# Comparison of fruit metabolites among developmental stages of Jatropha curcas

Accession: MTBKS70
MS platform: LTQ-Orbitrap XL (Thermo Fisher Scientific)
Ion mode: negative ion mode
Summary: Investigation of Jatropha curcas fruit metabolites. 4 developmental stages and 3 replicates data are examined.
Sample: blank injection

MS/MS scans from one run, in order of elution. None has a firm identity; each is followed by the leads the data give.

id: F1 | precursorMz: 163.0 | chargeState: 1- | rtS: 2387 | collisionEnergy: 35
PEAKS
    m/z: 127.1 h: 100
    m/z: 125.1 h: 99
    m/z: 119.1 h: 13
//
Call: Tentative composition C6H3Cl2O-. What was isolated is the M+2 isotope of that ion.

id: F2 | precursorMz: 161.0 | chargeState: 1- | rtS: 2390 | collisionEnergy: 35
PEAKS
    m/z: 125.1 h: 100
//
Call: Tentative composition C6H3Cl2O-. A better scan would help confirm this.

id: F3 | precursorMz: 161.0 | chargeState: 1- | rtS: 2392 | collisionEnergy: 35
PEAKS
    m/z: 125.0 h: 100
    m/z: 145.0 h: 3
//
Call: Tentative composition C6H3Cl2O-. A better scan would help confirm this.

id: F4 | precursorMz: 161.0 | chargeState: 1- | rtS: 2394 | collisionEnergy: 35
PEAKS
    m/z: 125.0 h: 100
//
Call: Tentative composition C6H3Cl2O-. A better scan would help confirm this.

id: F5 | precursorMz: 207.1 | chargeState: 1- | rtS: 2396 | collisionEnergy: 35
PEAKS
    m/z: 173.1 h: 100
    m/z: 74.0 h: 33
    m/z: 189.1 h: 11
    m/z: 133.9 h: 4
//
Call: Tentative composition C10H11N2OS-. Possibly formed in the source.

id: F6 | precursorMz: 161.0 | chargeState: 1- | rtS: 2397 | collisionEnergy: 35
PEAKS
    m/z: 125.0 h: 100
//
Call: Tentative composition C6H3Cl2O-. A better scan would help confirm this.

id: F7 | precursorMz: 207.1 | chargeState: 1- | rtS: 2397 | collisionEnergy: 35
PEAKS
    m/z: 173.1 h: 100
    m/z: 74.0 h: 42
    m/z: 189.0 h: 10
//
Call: Tentative composition C10H11N2OS-. Possibly formed in the source.

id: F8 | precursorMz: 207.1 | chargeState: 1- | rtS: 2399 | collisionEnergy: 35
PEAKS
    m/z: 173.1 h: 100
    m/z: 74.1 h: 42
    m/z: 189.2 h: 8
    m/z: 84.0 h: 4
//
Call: Tentative composition C10H11N2OS-. Possibly formed in the source.

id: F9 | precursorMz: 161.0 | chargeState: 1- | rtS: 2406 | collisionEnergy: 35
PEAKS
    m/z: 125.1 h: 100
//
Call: Tentative composition C6H3Cl2O-. A better scan would help confirm this.

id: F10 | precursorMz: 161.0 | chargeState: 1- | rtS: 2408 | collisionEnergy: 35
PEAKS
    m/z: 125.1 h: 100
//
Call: Tentative composition C6H3Cl2O-. A better scan would help confirm this.

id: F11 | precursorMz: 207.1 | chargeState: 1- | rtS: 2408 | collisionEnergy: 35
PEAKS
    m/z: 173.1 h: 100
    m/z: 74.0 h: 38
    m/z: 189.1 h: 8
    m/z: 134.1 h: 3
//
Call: Tentative composition C10H11N2OS-. Possibly formed in the source.

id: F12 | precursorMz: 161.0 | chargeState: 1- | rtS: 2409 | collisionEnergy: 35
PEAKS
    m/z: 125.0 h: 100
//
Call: Tentative composition C6H3Cl2O-. A better scan would help confirm this.

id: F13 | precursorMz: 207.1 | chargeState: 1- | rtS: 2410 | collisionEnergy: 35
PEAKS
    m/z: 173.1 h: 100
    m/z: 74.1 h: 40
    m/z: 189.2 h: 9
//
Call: Tentative composition C10H11N2OS-. Possibly formed in the source.

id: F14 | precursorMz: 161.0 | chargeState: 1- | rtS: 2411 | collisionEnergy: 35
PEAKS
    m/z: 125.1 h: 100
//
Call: Ion formula C6H3Cl2O-; adduct and structure open. Possibly formed in the source.

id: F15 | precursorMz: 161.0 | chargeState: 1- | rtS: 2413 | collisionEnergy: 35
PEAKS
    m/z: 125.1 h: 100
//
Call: Ion formula C6H3Cl2O-; adduct and structure open. Possibly formed in the source.
